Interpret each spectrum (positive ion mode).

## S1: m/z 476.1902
{"mz": [135.082, 158.107, 165.092, 203.071, 207.102, 251.165, 263.169, 278.178, 279.181, 285.159, 297.166, 298.143, 299.149, 299.186, 300.158, 301.105, 301.161, 302.166, 303.158, 367.145, 476.190], "rel_int": [1.2, 1.2, 2.3, 1.1, 1.1, 1.1, 2.0, 1.3, 1.2, 1.1, 3.6, 9.3, 2.4, 2.1, 100.0, 2.9, 16.1, 3.4, 1.9, 1.0, 17.6], "annotation": ["", "", "", "", "", "", "", "", "", "", "", "C16H21NNaO3+ loss of C6H10O6", "", "", "C16H23NNaO3+ loss of C6H8O6", "", "", "", "", "", "C22H31NNaO9+ (precursor)"]}
Interpretation: Likely formula C22H31NO9 ([M+Na]+, ion C22H31NNaO9+). Another ion of the same compound would help confirm this. Elutes at 3.8 min.

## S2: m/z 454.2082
{"mz": [86.097, 123.084, 123.117, 131.053, 140.068, 141.019, 147.046, 151.077, 165.092, 168.142, 189.054, 190.059, 193.086, 247.134, 274.144, 275.150, 276.157, 277.171, 278.177, 279.162, 279.183, 281.171], "rel_int": [14.4, 6.0, 5.4, 5.4, 8.9, 12.1, 5.4, 29.0, 6.2, 5.3, 8.6, 12.2, 5.4, 7.0, 20.5, 25.2, 19.3, 7.9, 100.0, 19.0, 18.4, 9.1], "annotation": ["C5H12N+", "", "C9H15+", "", "", "C6H5O4+", "C9H7O2+", "C9H11O2+", "C10H13O2+", "", "", "", "C11H13O3+", "C15H19O3+", "C16H20NO3+ loss of C6H12O6", "C13H23O6+ loss of C9H9NO3", "", "", "C16H24NO3+ loss of C6H8O6", "C16H23O4+ loss of C6H9NO5", "", ""]}
Interpretation: Likely formula C22H31NO9 ([M+H]+, ion C22H32NO9+). This scan alone may not settle the call. Elutes at 3.9 min.
Chance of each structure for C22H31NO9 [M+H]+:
  O=C(O)C1OC(Oc2cc(CCCCC(=O)N3CCCCC3)ccc2O)C(O)C(O)C1O (in silico), p=7%
  O=C(O)C1OC(Oc2ccc(CCCCC(=O)N3CCCCC3)cc2O)C(O)C(O)C1O (in silico), p=6%
  not listed, p=87%

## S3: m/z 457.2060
{"mz": [97.026, 107.050, 121.067, 125.019, 149.024, 149.097, 149.133, 151.113, 165.091, 187.150, 217.125, 219.176, 220.182, 229.199, 260.213, 265.181, 278.178, 279.160, 281.104, 281.174, 282.179, 457.210], "rel_int": [1.9, 2.1, 2.8, 2.0, 3.2, 4.8, 2.0, 2.4, 5.8, 2.0, 2.2, 17.1, 3.1, 1.9, 1.9, 5.4, 3.1, 2.3, 2.4, 100.0, 13.9, 5.9], "annotation": ["", "", "", "", "", "C10H13O+", "", "", "", "", "", "C15H23O+", "", "", "", "", "", "", "", "C14H26NaO4+ loss of C6H8O6", "", "C20H34NaO10+ (precursor)"]}
Interpretation: Likely formula C20H34O10 ([M+Na]+, ion C20H34NaO10+). Another ion of the same compound would help confirm this. Elutes at 4.1 min.

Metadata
Species: Homo sapiens
Mass spectrometer: maXis
Sample metadata: method: C18 RP-UHPLC, positive, Bruker maXis Impact; treatment: after probiotic supplement; clinical group: pregnant; material: urine
Dataset: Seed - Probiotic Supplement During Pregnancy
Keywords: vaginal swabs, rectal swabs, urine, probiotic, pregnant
